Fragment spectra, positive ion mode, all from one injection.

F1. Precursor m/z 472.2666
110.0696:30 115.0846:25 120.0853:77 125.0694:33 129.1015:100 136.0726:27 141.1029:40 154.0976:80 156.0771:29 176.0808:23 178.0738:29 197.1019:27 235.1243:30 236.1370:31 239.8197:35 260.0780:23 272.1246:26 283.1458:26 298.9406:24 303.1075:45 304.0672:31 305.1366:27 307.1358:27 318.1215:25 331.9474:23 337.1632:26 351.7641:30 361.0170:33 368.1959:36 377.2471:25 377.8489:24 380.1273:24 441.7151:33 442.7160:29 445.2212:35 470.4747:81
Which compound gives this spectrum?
Fragments with one fitting formula: 156.0771 C6H10N3O2+, 154.0976 C7H12N3O+, 141.1029 C7H13N2O+. The spectrum may be mixed. RT 309 s. Energy setting: 15.

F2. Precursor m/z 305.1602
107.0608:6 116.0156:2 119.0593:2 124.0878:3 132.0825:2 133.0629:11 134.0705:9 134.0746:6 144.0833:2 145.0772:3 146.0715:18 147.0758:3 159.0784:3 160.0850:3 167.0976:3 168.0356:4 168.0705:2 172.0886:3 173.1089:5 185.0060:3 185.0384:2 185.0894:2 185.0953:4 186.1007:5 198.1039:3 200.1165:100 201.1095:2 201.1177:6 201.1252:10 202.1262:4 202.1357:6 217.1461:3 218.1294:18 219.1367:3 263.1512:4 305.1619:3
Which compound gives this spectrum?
Fragments with one fitting formula: 146.0715 C8H8N3+, 107.0608 C6H7N2+. RT 312 s. Energy setting: 15.

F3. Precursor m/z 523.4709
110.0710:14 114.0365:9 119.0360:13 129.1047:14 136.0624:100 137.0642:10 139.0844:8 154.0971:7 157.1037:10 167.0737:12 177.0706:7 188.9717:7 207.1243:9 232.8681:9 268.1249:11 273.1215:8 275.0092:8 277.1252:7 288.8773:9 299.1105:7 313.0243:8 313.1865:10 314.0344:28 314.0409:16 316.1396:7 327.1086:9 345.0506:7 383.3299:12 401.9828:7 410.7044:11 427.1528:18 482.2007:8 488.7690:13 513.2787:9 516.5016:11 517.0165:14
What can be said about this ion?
Fragments with one fitting formula: 154.0971 C7H12N3O+, 110.0710 C5H8N3+. The spectrum may be mixed. RT 336 s. Energy setting: 15.

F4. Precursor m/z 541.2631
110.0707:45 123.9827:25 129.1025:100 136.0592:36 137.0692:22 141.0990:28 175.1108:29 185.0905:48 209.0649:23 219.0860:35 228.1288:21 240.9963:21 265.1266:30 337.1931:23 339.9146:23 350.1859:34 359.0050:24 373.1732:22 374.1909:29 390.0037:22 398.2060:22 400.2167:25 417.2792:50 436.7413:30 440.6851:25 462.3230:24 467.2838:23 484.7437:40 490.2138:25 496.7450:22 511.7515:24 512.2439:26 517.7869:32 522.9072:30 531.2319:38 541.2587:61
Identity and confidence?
Fragments with one fitting formula: 129.1025 C6H13N2O+, 110.0707 C5H8N3+. The spectrum may be mixed. RT 340 s. Energy setting: 15.

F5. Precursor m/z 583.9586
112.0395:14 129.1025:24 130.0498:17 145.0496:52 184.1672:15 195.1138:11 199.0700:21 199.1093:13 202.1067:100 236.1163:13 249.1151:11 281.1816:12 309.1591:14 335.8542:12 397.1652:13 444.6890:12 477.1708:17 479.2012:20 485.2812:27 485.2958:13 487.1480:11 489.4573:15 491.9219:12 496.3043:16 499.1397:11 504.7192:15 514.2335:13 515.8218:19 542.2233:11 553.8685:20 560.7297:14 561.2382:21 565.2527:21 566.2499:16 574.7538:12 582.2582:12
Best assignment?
Fragments with one fitting formula: 130.0498 C5H8NO3+, 129.1025 C6H13N2O+, 112.0395 C5H6NO2+. Tentative formulas, best first: C12H16N3O18P2S+ 0.13. The spectrum may be mixed. RT 352 s. Energy setting: 15.

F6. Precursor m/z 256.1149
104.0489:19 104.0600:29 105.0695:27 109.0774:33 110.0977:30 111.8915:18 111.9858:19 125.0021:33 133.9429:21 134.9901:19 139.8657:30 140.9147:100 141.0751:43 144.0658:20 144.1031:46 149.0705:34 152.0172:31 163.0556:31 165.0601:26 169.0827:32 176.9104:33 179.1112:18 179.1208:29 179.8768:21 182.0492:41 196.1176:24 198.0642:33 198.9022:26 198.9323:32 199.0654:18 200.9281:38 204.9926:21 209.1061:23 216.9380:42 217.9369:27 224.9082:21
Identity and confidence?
Fragments with one fitting formula: 144.0658 C6H10NO3+, 105.0695 C8H9+, 104.0489 C7H6N+. RT 361 s. Energy setting: 15.

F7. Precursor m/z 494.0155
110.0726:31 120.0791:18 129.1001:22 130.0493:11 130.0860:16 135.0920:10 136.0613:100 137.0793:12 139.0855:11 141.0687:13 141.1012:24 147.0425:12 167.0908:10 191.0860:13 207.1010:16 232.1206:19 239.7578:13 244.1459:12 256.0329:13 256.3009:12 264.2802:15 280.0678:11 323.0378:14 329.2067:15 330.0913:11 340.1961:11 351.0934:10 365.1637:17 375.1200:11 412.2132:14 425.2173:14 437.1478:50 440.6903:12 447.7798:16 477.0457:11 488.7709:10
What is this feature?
Fragments with one fitting formula: 135.0920 C8H11N2+, 130.0493 C5H8NO3+. The spectrum may be mixed. RT 372 s. Energy setting: 15.

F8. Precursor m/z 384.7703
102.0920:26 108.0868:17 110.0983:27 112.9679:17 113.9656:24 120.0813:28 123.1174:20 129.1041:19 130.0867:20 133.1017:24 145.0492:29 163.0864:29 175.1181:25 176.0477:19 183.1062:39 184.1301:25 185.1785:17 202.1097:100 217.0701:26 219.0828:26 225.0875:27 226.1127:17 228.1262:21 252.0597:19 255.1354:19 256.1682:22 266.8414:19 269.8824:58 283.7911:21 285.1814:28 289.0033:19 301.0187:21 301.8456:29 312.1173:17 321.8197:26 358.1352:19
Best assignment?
Fragments with one fitting formula: 133.1017 C10H13+, 130.0867 C6H12NO2+, 123.1174 C9H15+, 120.0813 C8H10N+, 102.0920 C5H12NO+. The spectrum may be mixed. RT 377 s. Energy setting: 15.

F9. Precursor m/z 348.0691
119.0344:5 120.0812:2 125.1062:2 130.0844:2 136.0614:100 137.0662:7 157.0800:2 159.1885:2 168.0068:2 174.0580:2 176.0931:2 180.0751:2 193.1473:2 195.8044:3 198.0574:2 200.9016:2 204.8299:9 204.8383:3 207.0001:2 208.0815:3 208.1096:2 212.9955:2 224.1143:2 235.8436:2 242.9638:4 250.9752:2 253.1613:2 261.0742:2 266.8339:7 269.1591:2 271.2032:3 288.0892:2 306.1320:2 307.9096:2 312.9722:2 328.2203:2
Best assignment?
Tentatively adenosine 5'-monophosphate, Nc1ncnc2c1ncn2C1OC(COP(=O)(O)O)C(O)C1O or a related isomer (C10H14N5O7P, [M+H]+). Confidence 0.58. RT 378 s. Energy setting: 15.
Structure candidates for C10H14N5O7P [M+H]+, most likely first: 2'-Adenylic acid, Nc1ncnc2c1ncn2C1OC(CO)C(O)C1OP(=O)(O)O: 0.07 | 3'-AMP, Nc1ncnc2c1ncn2C1OC(CO)C(OP(=O)(O)O)C1O: 0.03 | adenosine 5'-monophosphate, Nc1ncnc2c1ncn2C1OC(COP(=O)(O)O)C(O)C1O: 0.03 | none of these: 0.87

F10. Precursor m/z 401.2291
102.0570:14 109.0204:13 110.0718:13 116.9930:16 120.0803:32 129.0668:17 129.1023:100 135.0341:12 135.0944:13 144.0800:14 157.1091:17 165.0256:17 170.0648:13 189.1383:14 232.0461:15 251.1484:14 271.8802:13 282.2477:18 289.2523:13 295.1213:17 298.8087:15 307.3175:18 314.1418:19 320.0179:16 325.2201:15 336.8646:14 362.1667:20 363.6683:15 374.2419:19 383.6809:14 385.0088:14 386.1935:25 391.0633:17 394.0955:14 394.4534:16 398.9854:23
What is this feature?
Fragments with one fitting formula: 129.1023 C6H13N2O+, 120.0803 C8H10N+. The spectrum may be mixed. RT 380 s. Energy setting: 15.

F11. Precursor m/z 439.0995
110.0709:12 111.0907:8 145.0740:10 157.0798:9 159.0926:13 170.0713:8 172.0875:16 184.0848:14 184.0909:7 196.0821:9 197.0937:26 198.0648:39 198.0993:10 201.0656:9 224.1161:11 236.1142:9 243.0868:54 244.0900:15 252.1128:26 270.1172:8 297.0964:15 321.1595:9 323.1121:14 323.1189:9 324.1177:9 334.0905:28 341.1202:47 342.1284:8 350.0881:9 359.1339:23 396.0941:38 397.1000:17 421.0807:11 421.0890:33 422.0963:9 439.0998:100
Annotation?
Ion C17H20N4O8P+, likely [M+H]+ of C17H19N4O8P; structure open. RT 399 s. Energy setting: 15.

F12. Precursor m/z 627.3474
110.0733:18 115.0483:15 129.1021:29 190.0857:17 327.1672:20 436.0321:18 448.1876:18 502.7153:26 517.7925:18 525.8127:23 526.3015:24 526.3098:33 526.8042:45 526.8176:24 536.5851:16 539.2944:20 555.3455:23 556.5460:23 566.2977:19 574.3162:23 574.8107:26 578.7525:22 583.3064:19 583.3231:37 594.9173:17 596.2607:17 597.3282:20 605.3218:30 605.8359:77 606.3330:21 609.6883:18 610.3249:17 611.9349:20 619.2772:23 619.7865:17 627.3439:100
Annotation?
Not annotated. The spectrum may be mixed. RT 399 s. Energy setting: 15.

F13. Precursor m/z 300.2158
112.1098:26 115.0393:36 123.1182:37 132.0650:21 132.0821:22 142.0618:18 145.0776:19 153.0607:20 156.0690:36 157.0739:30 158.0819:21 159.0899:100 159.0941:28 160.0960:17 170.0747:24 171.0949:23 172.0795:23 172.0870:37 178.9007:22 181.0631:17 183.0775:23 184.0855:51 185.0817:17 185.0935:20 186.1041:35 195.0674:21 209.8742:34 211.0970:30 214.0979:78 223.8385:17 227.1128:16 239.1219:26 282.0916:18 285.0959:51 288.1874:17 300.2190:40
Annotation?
Fragments with one fitting formula: 158.0819 C7H12NO3+, 132.0650 C5H10NO3+, 115.0393 C5H7O3+. RT 411 s. Energy setting: 15.

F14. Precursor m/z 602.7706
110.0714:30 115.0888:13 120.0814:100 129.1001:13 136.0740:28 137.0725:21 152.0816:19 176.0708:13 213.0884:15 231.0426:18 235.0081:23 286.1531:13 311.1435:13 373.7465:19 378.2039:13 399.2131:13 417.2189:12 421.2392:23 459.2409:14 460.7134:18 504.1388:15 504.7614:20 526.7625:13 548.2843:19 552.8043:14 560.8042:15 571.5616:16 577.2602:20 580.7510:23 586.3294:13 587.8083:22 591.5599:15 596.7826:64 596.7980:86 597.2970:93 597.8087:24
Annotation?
Fragments with one fitting formula: 152.0816 C7H10N3O+, 120.0814 C8H10N+, 110.0714 C5H8N3+. The spectrum may be mixed. RT 429 s. Energy setting: 15.

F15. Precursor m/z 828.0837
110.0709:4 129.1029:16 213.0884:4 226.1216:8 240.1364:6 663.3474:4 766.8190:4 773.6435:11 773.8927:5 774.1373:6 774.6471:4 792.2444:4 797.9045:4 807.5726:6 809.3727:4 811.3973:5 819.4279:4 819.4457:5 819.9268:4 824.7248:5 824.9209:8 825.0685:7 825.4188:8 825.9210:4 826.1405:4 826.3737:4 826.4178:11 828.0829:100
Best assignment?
Fragments with one fitting formula: 129.1029 C6H13N2O+, 110.0709 C5H8N3+. The spectrum may be mixed. RT 459 s. Energy setting: 15.

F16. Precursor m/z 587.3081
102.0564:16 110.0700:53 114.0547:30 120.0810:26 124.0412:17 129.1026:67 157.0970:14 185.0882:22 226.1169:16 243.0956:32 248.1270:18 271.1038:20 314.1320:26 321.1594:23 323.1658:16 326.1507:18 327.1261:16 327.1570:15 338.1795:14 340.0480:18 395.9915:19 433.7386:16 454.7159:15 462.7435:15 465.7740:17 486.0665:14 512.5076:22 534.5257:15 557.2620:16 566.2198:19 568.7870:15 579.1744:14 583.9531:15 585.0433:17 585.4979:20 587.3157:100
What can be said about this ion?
Fragments with one fitting formula: 129.1026 C6H13N2O+, 120.0810 C8H10N+, 114.0547 C5H8NO2+. The spectrum may be mixed. RT 462 s. Energy setting: 15.

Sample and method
MS platform: Waters SYNAPT G2-S
